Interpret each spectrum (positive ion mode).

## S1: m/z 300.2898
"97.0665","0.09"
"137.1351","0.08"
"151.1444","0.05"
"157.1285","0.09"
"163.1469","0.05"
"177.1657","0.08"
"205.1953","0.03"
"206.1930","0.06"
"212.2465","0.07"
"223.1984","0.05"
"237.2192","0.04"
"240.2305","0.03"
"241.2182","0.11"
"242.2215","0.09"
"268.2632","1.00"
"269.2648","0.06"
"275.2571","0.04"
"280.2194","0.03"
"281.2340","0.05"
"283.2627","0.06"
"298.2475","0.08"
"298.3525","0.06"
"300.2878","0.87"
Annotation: Likely formula C18H37NO2 ([M+H]+, ion C18H38NO2+). RT 6.8 min.
Peaks:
300.2878 = precursor
283.2627 = C18H35O2+ (NH3 lost)
268.2632 = C17H34NO+ (CH4O lost)
237.2192 = C16H29O+ (C2H9NO lost)
163.1469 = C12H19+ (C6H19NO2 lost)

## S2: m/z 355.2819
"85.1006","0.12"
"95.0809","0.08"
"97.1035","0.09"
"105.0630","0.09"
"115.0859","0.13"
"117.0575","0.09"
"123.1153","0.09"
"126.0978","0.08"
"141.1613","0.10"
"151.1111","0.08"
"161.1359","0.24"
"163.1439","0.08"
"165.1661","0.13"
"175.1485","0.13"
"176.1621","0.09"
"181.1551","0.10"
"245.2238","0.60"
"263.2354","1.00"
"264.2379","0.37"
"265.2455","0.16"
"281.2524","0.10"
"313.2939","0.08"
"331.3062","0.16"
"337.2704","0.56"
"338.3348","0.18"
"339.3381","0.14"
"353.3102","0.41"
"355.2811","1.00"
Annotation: Likely the lipid MG 18:2 (C21H38O4, [M+H]+). RT 6.9 min.

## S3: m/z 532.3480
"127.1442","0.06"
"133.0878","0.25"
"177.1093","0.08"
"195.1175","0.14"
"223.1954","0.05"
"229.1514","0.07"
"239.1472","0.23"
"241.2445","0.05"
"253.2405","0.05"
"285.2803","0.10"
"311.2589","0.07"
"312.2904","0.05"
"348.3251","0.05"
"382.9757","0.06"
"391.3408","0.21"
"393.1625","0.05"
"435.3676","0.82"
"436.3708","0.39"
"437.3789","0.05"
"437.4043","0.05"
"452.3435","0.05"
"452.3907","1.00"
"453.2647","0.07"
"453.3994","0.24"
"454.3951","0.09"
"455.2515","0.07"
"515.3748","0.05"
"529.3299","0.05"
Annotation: Tentative composition C24H54NO9S+. RT 6.9 min.
Peaks:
452.3435 = C23H50NO5S+ (CH4O4 lost)
435.3676 = C24H51O6+ (H3NO3S lost)
391.3408 = C22H47O5+ (C2H7NO4S lost)
348.3251 = C23H42NO+ (CH12O8S lost)
285.2803 = C18H37O2+
195.1175 = C15H15+

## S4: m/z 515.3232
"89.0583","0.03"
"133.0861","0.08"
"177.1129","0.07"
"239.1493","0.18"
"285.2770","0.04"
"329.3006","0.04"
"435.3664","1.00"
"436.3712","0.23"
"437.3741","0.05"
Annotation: Tentatively CCCCCCCCCCCCCCOCCOCCOCCOCCOCCOS(=O)(=O)O or a related isomer (C24H50O9S, [M+H]+). RT 6.9 min.
Chance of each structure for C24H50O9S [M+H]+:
CCCCCCCCCCCCCCOCCOCCOCCOCCOCCOS(=O)(=O)O (0.62)
something else (0.38)
Peaks:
435.3664 = C24H51O6+ (SO3 lost)
285.2770 = C18H37O2+
239.1493 = C10H23O6+
177.1129 = C8H17O4+
133.0861 = C6H13O3+

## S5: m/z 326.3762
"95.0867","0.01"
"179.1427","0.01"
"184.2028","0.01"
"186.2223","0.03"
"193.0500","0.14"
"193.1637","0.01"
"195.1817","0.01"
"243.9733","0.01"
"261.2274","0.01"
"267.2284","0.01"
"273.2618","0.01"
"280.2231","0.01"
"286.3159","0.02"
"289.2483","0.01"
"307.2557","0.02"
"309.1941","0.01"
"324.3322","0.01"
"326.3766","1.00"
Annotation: Ion formula C22H48N+; adduct and structure open. This scan alone may not settle the call. RT 6.9 min.

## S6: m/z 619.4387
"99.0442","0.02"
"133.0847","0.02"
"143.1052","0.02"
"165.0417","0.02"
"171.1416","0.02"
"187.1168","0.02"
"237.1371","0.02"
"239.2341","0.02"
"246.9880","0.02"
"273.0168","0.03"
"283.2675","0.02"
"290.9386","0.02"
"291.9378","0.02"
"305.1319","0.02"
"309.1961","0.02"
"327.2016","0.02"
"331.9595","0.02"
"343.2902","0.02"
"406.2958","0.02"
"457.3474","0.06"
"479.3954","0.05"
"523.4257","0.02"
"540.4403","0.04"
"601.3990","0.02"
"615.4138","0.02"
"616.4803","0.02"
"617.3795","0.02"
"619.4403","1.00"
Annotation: Tentative composition C31H64NaO10+. Another ion of the same compound would help confirm this. RT 6.9 min.

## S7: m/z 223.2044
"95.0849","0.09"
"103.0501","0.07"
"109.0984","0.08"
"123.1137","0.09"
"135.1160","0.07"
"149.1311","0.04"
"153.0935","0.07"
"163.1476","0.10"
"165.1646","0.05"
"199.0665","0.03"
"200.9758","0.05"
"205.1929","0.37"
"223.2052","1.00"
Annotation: Ion formula C15H27O+; adduct and structure open. This scan alone may not settle the call. RT 6.9 min.

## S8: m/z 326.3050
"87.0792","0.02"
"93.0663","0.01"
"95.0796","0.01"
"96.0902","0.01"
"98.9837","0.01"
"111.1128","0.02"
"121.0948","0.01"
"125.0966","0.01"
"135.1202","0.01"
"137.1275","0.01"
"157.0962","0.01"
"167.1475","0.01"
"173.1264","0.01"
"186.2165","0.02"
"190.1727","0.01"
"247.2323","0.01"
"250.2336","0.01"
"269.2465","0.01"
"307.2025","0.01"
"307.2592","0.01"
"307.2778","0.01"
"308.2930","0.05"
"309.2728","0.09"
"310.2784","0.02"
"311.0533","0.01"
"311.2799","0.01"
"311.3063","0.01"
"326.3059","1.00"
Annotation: Likely formula C20H39NO2 ([M+H]+, ion C20H40NO2+). RT 7.0 min.

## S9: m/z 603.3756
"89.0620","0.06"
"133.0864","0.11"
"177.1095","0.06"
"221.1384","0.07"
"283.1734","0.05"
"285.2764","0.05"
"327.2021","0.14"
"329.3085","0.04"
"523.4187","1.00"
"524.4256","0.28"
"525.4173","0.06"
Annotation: Tentatively CCCCCCCCCCCCCCOCCOCCOCCOCCOCCOCCOCCOS(=O)(=O)O or a related isomer (C28H58O11S, [M+H]+). Class: Organic sulfuric acids and derivatives. RT 7.0 min.
Chance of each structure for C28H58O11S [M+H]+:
CCCCCCCCCCCCCCOCCOCCOCCOCCOCCOCCOCCOS(=O)(=O)O (0.51)
something else (0.49)
Peaks:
523.4187 = C28H59O8+ (SO3 lost)
327.2021 = C14H31O8+
285.2764 = C18H37O2+
221.1384 = C10H21O5+
133.0864 = C6H13O3+

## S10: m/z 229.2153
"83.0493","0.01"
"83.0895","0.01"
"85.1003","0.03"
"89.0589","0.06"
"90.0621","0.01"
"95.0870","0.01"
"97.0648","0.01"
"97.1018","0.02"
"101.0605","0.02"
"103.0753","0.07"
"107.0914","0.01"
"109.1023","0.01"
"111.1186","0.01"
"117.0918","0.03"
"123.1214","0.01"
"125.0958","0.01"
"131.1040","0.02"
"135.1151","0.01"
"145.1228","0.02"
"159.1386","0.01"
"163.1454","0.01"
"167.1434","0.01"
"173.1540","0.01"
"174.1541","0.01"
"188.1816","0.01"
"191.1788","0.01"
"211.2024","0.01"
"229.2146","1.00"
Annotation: Likely the lipid FA 14:0 (C14H28O2, [M+H]+). RT 7.0 min.
Peaks:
229.2146 = precursor
173.1540 = C10H21O2+ (C4H8 lost)
167.1434 = C11H19O+ (C3H10O lost)
159.1386 = C9H19O2+ (C5H10 lost)
145.1228 = C8H17O2+ (C6H12 lost)
125.0958 = C8H13O+ (C6H16O lost)
117.0918 = C6H13O2+ (C8H16 lost)
109.1023 = C8H13+ (C6H16O2 lost)
103.0753 = C5H11O2+ (C9H18 lost)
101.0605 = C5H9O2+ (C9H20 lost)
97.1018 = C7H13+ (C7H16O2 lost)
97.0648 = C6H9O+ (C8H20O lost)
85.1003 = C6H13+ (C8H16O2 lost)
83.0493 = C5H7O+ (C9H22O lost)

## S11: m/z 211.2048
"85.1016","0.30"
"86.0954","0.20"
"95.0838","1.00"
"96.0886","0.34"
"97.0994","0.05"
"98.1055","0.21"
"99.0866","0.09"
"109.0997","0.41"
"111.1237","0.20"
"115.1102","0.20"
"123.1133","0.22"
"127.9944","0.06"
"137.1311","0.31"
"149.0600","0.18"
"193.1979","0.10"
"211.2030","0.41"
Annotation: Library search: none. No formula scored well. By mass alone: 85.1016 C6H13+. RT 7.0 min.

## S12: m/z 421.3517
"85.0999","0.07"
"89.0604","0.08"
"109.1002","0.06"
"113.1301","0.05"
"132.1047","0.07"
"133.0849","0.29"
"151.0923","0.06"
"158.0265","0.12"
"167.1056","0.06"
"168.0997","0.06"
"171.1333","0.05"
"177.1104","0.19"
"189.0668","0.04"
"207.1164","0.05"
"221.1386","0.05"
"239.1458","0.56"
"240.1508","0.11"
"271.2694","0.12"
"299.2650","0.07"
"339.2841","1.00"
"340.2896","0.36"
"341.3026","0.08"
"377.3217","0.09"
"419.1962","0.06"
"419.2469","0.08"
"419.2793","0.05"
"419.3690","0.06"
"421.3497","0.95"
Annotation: Tentative composition C23H49O6+. This scan alone may not settle the call. Much of the strong signal is not assigned to this ion. RT 7.1 min.

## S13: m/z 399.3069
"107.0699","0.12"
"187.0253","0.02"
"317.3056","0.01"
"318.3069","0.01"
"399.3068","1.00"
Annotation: Likely formula C21H44O5 ([M+Na]+, ion C21H44NaO5+). Another ion of the same compound would help confirm this. RT 7.1 min.
Peaks:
399.3068 = precursor
317.3056 = C19H41O3+ (C2H3NaO2 lost)
107.0699 = C4H11O3+

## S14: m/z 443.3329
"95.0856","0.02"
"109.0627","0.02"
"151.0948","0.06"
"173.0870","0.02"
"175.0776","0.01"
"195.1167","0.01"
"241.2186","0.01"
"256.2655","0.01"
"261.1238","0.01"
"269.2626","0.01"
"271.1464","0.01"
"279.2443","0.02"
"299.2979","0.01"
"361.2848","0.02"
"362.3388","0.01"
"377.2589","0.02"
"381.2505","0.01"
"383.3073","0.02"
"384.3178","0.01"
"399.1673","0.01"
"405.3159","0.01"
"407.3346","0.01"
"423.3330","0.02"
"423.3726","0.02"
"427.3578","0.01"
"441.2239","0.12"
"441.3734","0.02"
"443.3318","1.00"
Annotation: Ion formula C23H48NaO6+; adduct and structure open. Another ion of the same compound would help confirm this. RT 7.1 min.

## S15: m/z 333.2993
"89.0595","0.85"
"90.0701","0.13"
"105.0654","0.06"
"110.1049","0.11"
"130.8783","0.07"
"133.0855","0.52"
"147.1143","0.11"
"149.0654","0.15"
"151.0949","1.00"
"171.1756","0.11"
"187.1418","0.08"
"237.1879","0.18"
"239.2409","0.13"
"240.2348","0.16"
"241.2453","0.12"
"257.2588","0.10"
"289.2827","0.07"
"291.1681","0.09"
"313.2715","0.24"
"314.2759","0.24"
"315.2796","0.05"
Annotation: Tentative composition C19H41O4+. Much of the strong signal is not assigned to this ion. RT 7.1 min.

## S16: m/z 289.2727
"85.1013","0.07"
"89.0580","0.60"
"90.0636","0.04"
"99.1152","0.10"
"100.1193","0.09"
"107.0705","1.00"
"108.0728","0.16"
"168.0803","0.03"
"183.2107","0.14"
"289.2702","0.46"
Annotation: Likely formula C17H36O3 ([M+H]+, ion C17H37O3+). This scan alone may not settle the call. RT 7.1 min.
Chance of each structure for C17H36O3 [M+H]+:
2-(2-tridecoxyethoxy)ethanol, CCCCCCCCCCCCCOCCOCCO (0.10)
something else (0.90)
Peaks:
289.2702 = precursor
183.2107 = C13H27+ (C4H10O3 lost)
107.0705 = C4H11O3+ (C13H26 lost)
85.1013 = C6H13+

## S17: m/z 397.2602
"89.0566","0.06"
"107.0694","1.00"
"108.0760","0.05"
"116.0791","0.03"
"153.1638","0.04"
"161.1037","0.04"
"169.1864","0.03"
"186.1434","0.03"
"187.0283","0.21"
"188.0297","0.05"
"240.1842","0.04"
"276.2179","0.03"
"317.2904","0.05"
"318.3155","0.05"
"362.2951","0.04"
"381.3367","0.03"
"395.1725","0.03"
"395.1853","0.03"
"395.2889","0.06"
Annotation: Tentative composition C19H41O6S+. This scan alone may not settle the call. RT 7.1 min.
Chance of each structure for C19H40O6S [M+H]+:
CCCCCCCCCCCC(CCS(=O)(=O)O)COCCOCCO (0.15)
CCCCCCC(CCCC)COCCOCCOCCCS(=O)(=O)O (0.11)
2-(2-pentadecoxyethoxy)ethyl hydrogen sulfate, CCCCCCCCCCCCCCCOCCOCCOS(=O)(=O)O (0.03)
something else (0.71)
Peaks:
187.0283 = C4H11O6S+
107.0694 = C4H11O3+

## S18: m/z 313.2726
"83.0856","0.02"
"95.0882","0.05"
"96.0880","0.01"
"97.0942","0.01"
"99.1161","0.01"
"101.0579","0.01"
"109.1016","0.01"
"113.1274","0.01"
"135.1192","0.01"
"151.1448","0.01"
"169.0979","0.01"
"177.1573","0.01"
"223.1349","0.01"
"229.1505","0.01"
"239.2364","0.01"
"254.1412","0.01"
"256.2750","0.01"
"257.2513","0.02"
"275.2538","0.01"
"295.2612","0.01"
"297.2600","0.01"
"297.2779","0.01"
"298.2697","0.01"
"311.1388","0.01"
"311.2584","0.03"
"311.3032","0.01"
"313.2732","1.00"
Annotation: Likely formula C19H36O3 ([M+H]+, ion C19H37O3+). RT 7.1 min.

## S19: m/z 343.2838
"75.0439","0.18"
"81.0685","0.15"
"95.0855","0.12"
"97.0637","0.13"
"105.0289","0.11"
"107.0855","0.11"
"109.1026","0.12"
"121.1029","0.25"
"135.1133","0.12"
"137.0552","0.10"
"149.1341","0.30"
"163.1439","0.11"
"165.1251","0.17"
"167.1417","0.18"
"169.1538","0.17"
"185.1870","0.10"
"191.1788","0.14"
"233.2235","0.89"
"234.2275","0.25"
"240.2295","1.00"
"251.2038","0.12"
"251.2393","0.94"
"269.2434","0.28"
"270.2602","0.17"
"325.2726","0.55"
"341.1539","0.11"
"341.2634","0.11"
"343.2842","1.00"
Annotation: Ion formula C20H39O4+; adduct and structure open. RT 7.1 min.

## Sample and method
Sample origin: Homo sapiens
Mass spectrometer: maXis
Preparation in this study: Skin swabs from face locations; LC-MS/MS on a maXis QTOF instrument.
Material: facial skin swab
Treatment: Colgate facial cleanser
Time: day 14, 84 hours after use
Title: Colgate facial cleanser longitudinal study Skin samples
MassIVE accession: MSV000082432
